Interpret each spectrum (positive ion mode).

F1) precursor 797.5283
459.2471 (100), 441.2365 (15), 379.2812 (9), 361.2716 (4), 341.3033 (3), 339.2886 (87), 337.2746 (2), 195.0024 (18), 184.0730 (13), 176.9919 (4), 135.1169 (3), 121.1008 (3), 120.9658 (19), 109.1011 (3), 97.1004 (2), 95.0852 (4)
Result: Best ion formula, uncertain: C42H79NaO10P+. Elutes at 48.7 min.
Fragment ions: m/z 176.9919 C3H7NaO5P+; m/z 184.0730 C9H12O4+•; m/z 195.0024 C3H9NaO6P+; m/z 339.2886 C21H39O3+; m/z 379.2812 C21H40NaO4+; m/z 441.2365 C21H39NaO6P+; m/z 459.2471 C21H41NaO7P+

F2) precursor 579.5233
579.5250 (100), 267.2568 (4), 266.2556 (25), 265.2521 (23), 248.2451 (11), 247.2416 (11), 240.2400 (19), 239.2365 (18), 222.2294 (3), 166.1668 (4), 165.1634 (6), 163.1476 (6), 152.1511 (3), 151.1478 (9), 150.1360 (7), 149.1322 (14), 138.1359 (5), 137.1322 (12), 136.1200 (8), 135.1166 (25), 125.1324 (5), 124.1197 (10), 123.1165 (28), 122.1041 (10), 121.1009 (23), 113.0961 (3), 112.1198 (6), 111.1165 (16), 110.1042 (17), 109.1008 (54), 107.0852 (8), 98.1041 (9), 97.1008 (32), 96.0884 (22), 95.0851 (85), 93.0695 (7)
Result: Small ions: 165.1634 C12H21+, 163.1476 C12H19+, 151.1478 C11H19+, 149.1322 C11H17+, 137.1322 C10H17+, 135.1166 C10H15+, 125.1324 C9H17+, 123.1165 C9H15+, 121.1009 C9H13+, 111.1165 C8H15+, 109.1008 C8H13+, 107.0852 C8H11+, 97.1008 C7H13+, 95.0851 C7H11+, 93.0695 C7H9+. Formula: undetermined. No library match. Elutes at 48.7 min.

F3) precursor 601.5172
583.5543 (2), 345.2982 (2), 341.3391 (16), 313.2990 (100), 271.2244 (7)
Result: Composition C39H69O4+; not identified further. A better scan would help confirm this. Some main peaks are unassigned, so the spectrum may be mixed. Elutes at 48.7 min.

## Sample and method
Species: Homo sapiens
Mass spectrometer: LTQ Orbitrap Velos
Sample: material: Calu-3 2B4 cells; method: lipidomics, positive mode; treatment: MERS-CoV delta16 mutant infection; time: 3 hours
Study: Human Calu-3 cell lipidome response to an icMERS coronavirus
